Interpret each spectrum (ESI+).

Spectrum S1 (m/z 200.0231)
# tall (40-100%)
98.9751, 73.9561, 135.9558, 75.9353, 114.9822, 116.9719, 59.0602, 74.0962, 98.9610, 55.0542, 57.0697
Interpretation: Likely inorganic or metal-containing ion. (p = 0.80). Retention time: 10.3 min. Energy setting: 35.

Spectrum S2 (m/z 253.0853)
# tall (40-100%)
129.0737 [C7H13S+], 128.0703 [C6H10NO2+], 127.0819, 152.0373 [C4H10NO3S+], 70.0649 [C4H8N+]
# medium (10-40%)
236.0775, 126.0784, 153.0409 [C7H7NO3+•], 87.0438 [C4H7O2+], 56.0493 [C3H6N+], 89.0788, 71.0684, 88.0755 [C4H10NO+], 58.0649 [C3H8N+]
Interpretation: Likely formula C8H16N2O5S ([M+H]+, ion C8H17N2O5S+). A better scan would help confirm this. (p = 0.93). Retention time: 10.3 min. Energy setting: 35.
Structure candidates for C8H16N2O5S [M+H]+, most likely first: 0.08 O=C1CN(CCO)CCN1CCS(=O)(=O)O (in silico) | 0.04 O=C1CN(CCS(=O)(=O)O)CCN1CCO (in silico) | 0.88 not listed

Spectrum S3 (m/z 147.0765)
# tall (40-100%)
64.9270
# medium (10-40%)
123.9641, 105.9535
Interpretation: The ion is C5H11N2O3+. Some main peaks are unassigned, so the spectrum may be mixed. The spectrum may be mixed. Retention time: 10.3 min. Energy setting: 35.

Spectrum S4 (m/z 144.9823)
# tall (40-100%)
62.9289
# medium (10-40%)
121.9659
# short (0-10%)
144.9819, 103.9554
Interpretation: Likely inorganic or metal-containing ion. (p = 0.80). Retention time: 10.3 min. Energy setting: 35.

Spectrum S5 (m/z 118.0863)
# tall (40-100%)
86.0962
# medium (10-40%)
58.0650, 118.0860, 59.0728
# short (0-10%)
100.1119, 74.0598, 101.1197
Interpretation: The ion is C5H12NO2+. The spectrum may be mixed. Retention time: 10.3 min. Energy setting: 35.

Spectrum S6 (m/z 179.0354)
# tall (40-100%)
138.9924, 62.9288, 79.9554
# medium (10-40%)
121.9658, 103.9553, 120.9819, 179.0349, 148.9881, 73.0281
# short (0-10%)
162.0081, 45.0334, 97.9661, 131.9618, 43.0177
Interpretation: By mass alone: 73.0281 C3H5O2+, 45.0334 C2H5O+. Formula: undetermined. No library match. Retention time: 10.3 min. Energy setting: 35.

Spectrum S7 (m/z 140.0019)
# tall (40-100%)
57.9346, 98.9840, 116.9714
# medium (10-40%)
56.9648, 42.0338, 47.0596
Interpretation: Likely inorganic or metal-containing ion. (p = 0.80). Retention time: 10.3 min. Energy setting: 35.

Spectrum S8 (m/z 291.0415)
# tall (40-100%)
273.0306 [C8H14KN2O4S+ (loss of H2O)]
# medium (10-40%)
153.1020 [C8H13N2O+], 50.8989
Interpretation: Likely formula C8H16N2O5S ([M+K]+, ion C8H16KN2O5S+). Likely class: Carboxylic acids and derivatives. This ion alone may not settle the call. (p = 0.89). Retention time: 10.3 min. Energy setting: 35.

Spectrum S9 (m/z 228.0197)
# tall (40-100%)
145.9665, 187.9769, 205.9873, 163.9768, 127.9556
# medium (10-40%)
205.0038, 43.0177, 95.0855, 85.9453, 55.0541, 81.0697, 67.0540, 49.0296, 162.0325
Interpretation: Formula: undetermined. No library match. Retention time: 10.3 min. Energy setting: 35.

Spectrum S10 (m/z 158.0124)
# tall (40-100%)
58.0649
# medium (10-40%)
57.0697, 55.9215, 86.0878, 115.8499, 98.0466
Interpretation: Formula: undetermined. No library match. The spectrum may be mixed. Retention time: 10.3 min. Energy setting: 35.

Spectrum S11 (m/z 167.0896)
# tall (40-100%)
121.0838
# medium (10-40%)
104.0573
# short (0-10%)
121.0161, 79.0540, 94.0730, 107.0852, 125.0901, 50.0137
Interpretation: Mass differences fit CH2O2 to 121.0838. By mass alone: 107.0852 C8H11+, 79.0540 C6H7+. Formula: undetermined. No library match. Retention time: 10.3 min. Energy setting: 35.

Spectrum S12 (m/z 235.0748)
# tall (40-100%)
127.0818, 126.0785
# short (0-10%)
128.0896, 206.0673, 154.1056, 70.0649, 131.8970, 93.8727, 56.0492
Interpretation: The ion is C8H15N2O4S+. This ion alone may not settle the call. Some main peaks are unassigned, so the spectrum may be mixed. Retention time: 10.3 min. Energy setting: 35.

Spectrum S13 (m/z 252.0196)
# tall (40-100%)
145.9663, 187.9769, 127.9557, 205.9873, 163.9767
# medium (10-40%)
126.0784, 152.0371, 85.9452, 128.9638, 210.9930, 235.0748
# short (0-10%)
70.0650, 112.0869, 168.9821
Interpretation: Likely iron adduct ion: FeC9H12N2O3+. (p = 0.64). Retention time: 10.4 min. Energy setting: 35.

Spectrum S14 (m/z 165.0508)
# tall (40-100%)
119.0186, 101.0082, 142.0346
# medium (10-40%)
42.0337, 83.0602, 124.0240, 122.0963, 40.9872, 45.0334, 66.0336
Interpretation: Likely magnesium adduct ion: MgC6H9N2O2+. (p = 0.65). Retention time: 10.4 min. Energy setting: 35.

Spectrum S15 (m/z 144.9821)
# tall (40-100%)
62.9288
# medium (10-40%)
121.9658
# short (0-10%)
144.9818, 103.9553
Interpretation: Likely inorganic or metal-containing ion. (p = 0.80). Retention time: 10.4 min. Energy setting: 35.

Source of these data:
Organism: Homo sapiens
Acquired on: Thermo Orbitrap Fusion Lumos Tribrid
Method: HILIC positive mode
Health: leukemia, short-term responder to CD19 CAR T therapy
Treatment: rapamycin (mTOR inhibitor)
Material: CAR-T cells
Run details: outcome: Short term responders
Dataset: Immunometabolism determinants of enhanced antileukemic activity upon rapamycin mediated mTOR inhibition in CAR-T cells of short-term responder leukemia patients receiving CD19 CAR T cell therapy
